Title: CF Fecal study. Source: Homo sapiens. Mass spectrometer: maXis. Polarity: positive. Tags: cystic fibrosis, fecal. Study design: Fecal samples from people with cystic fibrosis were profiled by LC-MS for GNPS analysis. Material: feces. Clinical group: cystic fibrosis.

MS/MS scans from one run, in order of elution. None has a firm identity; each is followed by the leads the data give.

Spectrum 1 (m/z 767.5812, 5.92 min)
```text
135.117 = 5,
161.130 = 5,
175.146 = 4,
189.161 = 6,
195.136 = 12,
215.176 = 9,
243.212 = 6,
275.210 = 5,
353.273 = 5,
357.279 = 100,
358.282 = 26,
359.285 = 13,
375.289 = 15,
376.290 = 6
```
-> Tentative composition C48H79O7+. Another ion of the same compound would help confirm this.
Annotated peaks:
135.117: C10H15+
357.279: C24H37O2+
375.289: C24H39O3+

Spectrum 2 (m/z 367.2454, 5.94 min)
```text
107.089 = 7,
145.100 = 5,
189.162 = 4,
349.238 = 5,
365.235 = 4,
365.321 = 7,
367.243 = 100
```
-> Tentative composition C19H36NaO5+. This scan alone may not settle the call.

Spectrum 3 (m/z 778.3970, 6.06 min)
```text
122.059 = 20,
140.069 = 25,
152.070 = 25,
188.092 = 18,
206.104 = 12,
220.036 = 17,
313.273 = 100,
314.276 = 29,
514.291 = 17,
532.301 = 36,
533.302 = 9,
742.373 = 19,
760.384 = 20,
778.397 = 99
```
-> Mass differences fit H2O to 760.384, 2 H2O to 742.373.

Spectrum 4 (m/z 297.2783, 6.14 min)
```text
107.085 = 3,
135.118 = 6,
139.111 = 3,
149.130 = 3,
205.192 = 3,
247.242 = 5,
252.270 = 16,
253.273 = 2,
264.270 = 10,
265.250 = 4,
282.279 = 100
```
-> Tentative composition C19H37O2+. This scan alone may not settle the call. Some main peaks are unassigned, so the spectrum may be mixed.

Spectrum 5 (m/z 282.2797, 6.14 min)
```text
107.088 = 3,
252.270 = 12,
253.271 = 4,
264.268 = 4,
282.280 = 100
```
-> The ion is C18H36NO+.
Annotated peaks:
252.270: C17H34N+ (loss of CH2O)
264.268: C18H34N+ (loss of H2O)
282.280: C18H36NO+ precursor

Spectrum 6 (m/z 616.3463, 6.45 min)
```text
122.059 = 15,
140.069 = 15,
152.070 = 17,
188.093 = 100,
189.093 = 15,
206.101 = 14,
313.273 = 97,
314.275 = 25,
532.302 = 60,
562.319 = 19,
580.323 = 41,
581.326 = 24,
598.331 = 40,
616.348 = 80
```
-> Ion C27H55NO12P+, likely [M+H]+ of C27H54NO12P; structure open. Likely class: Glycerophospholipids.
Annotated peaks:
122.059: C7H8NO+
152.070: C8H10NO2+
313.273: C19H37O3+
532.302: C26H47NO8P+ (loss of CH8O4)
580.323: C27H51NO10P+ (loss of 2 H2O)
598.331: C27H53NO11P+ (loss of H2O)
616.348: C27H55NO12P+ precursor
Chance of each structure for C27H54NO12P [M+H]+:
CCCCCCCCCCCCCCCC(=O)OCC(O)COP(=O)(O)OCCNCC1(O)OCC(O)C(O)C1O: 0.34
CCCCCCCCCCCCCCCC(=O)OC(CO)COP(=O)(O)OCCNCC1(O)OCC(O)C(O)C1O: 0.12
something else: 0.54

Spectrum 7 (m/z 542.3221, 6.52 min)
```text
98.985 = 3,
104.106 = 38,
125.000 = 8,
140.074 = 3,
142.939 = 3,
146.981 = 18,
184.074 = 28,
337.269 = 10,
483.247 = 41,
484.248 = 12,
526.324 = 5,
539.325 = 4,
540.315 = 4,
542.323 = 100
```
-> Ion C26H50NNaO7P+, likely [M+Na]+ of C26H50NO7P; structure open. Likely class: Glycerophospholipids.
Annotated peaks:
104.106: C5H14NO+
146.981: C2H5NaO4P+
337.269: C19H38NaO3+
483.247: C23H41NaO7P+ (loss of C3H9N)
542.323: C26H50NNaO7P+ precursor

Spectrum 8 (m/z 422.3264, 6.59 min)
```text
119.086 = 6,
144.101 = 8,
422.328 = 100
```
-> Tentative composition C25H44NO4+. This scan alone may not settle the call.
Annotated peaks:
119.086: C9H11+
144.101: C7H14NO2+
422.328: C25H44NO4+ precursor

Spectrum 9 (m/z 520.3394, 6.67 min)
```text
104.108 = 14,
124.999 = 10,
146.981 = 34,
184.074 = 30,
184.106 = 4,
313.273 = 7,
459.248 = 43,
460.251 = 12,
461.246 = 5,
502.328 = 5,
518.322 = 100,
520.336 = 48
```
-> The ion is C26H51NO7P+.

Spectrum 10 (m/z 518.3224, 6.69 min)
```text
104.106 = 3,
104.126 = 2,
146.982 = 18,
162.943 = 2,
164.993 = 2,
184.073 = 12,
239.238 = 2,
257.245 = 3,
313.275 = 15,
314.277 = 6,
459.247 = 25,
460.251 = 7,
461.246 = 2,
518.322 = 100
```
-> Tentatively the lipid LPC 16:0 (C24H50NO7P, [M+Na]+).
Annotated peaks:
104.106: C5H14NO+
146.982: C2H5NaO4P+
239.238: C16H31O+
313.275: C19H37O3+
459.247: C21H41NaO7P+ (loss of C3H9N)
518.322: C24H50NNaO7P+ precursor

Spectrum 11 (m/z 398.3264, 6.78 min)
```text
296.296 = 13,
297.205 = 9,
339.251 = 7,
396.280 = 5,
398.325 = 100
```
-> Tentative composition C23H44NO4+. This scan alone may not settle the call.
Annotated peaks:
296.296: C19H38NO+
297.205: C17H29O4+
339.251: C20H35O4+ (loss of C3H9N)
398.325: C23H44NO4+ precursor

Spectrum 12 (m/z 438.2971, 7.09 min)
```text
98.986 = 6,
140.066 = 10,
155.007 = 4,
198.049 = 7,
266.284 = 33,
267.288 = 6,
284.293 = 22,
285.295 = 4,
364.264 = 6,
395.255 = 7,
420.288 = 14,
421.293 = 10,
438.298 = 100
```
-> Probably LPE O-16:1, C21H44NO6P, as [M+H]+.
Annotated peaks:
266.284: C18H36N+
284.293: C18H38NO+
395.255: C19H40O6P+ (loss of C2H5N)
420.288: C21H43NO5P+ (loss of H2O)
438.298: C21H45NO6P+ precursor

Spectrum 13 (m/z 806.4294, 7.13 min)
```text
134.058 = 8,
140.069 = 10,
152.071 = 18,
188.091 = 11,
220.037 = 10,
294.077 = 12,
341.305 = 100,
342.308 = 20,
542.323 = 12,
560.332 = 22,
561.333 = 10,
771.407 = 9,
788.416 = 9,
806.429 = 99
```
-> Small ions: 152.071 C8H10NO2+.

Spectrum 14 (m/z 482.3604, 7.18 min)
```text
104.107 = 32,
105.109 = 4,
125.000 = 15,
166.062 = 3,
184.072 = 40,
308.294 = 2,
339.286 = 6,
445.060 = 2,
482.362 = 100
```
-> Probably LPC O-16:0, C24H52NO6P, as [M+H]+.
Annotated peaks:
104.107: C5H14NO+
125.000: C2H6O4P+
166.062: C5H13NO3P+
184.072: C5H15NO4P+
482.362: C24H53NO6P+ precursor

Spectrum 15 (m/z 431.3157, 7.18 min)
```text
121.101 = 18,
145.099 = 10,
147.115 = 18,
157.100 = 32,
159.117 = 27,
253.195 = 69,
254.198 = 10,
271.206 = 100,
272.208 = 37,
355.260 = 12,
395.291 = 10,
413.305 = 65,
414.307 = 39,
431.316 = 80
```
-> Ion C27H43O4+, likely [M+H]+ of C27H42O4; structure open. Likely class: Steroids and steroid derivatives. This scan alone may not settle the call.
Annotated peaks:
121.101: C9H13+
159.117: C12H15+
253.195: C19H25+
271.206: C19H27O+
413.305: C27H41O3+ (loss of H2O)
431.316: C27H43O4+ precursor

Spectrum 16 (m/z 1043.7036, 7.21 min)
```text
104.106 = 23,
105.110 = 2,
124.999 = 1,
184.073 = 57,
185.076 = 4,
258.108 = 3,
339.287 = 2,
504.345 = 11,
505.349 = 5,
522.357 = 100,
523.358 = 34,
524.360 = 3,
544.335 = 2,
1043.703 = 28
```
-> The ion is C52H105N2O14P2+. Some main peaks are unassigned, so the spectrum may be mixed.

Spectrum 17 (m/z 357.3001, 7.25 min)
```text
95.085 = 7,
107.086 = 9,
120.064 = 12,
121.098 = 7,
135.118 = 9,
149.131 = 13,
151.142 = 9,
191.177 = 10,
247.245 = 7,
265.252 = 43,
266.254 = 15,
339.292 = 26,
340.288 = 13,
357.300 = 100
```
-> The ion is C21H41O4+. This scan alone may not settle the call.

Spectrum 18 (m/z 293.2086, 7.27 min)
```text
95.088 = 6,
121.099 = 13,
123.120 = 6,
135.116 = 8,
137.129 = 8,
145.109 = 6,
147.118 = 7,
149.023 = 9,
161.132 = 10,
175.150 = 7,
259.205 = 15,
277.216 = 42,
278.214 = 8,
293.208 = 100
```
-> The ion is C16H30NaO3+. Another ion of the same compound would help confirm this.

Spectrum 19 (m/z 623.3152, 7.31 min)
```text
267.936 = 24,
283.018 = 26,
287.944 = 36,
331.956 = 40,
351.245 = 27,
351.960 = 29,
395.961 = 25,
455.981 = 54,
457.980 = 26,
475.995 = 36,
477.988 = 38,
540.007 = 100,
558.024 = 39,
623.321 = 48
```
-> Tentative composition C27H53NaO12P+. This scan alone may not settle the call.

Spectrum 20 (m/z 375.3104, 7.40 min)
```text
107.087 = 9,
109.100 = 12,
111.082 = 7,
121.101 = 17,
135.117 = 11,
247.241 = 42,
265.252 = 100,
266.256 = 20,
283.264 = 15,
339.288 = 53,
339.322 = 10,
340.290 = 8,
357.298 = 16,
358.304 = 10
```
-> Probably MG 18:0;O, C21H42O5, as [M+H]+.
Annotated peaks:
121.101: C9H13+
135.117: C10H15+
247.241: C18H31+
265.252: C18H33O+
283.264: C18H35O2+ (loss of C3H8O3)
339.288: C21H39O3+ (loss of 2 H2O)
357.298: C21H41O4+ (loss of H2O)

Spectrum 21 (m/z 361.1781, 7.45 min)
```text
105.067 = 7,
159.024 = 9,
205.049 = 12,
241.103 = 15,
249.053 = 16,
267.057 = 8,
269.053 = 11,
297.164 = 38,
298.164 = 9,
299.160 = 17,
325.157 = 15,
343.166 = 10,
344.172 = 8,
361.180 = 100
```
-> Mass differences fit H2O to 343.166, 2 H2O to 325.157.

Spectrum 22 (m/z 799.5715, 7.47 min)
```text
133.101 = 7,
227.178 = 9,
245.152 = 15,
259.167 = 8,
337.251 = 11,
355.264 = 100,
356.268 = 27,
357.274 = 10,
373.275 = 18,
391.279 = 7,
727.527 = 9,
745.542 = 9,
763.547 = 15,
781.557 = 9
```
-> [M+H]+ of C48H78O9; a weak lead is CC(CCC(=O)OC1CCC2(C)C(C1)CC(O)C1C2CC(O)C2(C)C(C(C)CCC(=O)O)CCC12)C1CCC2C3C(O)CC4CC(O)CCC4(C)C3CC(O)C12C or something close to it.
Annotated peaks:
133.101: C10H13+
227.178: C17H23+
245.152: C16H21O2+
337.251: C24H33O+
355.264: C24H35O2+
373.275: C24H37O3+
727.527: C48H71O5+ (loss of H8O4)
745.542: C48H73O6+ (loss of 3 H2O)
763.547: C48H75O7+ (loss of 2 H2O)
781.557: C48H77O8+ (loss of H2O)
Chance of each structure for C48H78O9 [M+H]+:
CC(CCC(=O)OC1CCC2(C)C(C1)CC(O)C1C2CC(O)C2(C)C(C(C)CCC(=O)O)CCC12)C1CCC2C3C(O)CC4CC(O)CCC4(C)C3CC(O)C12C: 0.29
CC(CCC(=O)OC(=O)CCC(C)C1CCC2C3C(O)CC4CC(O)CCC4(C)C3CC(O)C12C)C1CCC2C3C(O)CC4CC(O)CCC4(C)C3CC(O)C12C: 0.07
something else: 0.64

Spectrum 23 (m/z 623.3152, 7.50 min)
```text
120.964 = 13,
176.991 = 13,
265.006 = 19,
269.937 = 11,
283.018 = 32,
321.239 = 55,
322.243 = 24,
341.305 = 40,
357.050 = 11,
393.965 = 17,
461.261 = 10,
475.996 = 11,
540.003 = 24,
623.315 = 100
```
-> Tentatively the lipid LPI 18:0 (C27H53O12P, [M+Na]+).
Annotated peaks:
176.991: C3H7NaO5P+
283.018: C6H13NaO9P+
321.239: C18H34NaO3+
341.305: C21H41O3+
461.261: C21H43NaO7P+
623.315: C27H53NaO12P+ precursor

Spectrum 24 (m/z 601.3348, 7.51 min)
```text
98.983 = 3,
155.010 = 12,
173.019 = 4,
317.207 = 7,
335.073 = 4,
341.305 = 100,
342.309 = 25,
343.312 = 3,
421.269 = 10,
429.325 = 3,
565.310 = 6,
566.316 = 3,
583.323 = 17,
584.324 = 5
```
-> Probably LPI 18:0, C27H53O12P, as [M+H]+.
Annotated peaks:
155.010: C3H8O5P+
341.305: C21H41O3+
421.269: C21H42O6P+
565.310: C27H50O10P+ (loss of 2 H2O)
583.323: C27H52O11P+ (loss of H2O)

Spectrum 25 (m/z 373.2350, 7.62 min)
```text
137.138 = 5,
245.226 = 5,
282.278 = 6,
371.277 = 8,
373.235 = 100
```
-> Tentative composition C21H34NaO4+.

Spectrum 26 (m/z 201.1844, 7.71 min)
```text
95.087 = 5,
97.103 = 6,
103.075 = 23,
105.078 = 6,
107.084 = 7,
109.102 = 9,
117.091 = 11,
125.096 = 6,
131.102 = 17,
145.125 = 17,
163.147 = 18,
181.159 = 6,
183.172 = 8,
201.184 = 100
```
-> The ion is C12H25O2+. This scan alone may not settle the call.

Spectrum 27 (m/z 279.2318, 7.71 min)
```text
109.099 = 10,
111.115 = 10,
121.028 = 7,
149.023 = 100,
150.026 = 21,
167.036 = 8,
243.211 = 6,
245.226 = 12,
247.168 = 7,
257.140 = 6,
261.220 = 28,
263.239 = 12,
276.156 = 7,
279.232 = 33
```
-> Tentative composition C18H31O2+. This scan alone may not settle the call. Some main peaks are unassigned, so the spectrum may be mixed.

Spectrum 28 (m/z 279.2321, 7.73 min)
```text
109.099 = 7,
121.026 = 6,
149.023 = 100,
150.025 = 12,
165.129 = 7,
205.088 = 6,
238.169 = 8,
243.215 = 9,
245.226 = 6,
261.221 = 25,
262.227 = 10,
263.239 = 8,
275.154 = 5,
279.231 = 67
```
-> Tentative composition C18H31O2+. Some main peaks are unassigned, so the spectrum may be mixed.

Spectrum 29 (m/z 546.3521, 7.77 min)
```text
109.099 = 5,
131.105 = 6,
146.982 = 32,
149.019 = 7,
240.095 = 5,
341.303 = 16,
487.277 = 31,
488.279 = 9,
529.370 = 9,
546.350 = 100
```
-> Tentatively the lipid LPC 18:0 (C26H54NO7P, [M+Na]+).
Annotated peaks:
146.982: C2H5NaO4P+
341.303: C21H41O3+
487.277: C23H45NaO7P+ (loss of C3H9N)
546.350: C26H54NNaO7P+ precursor
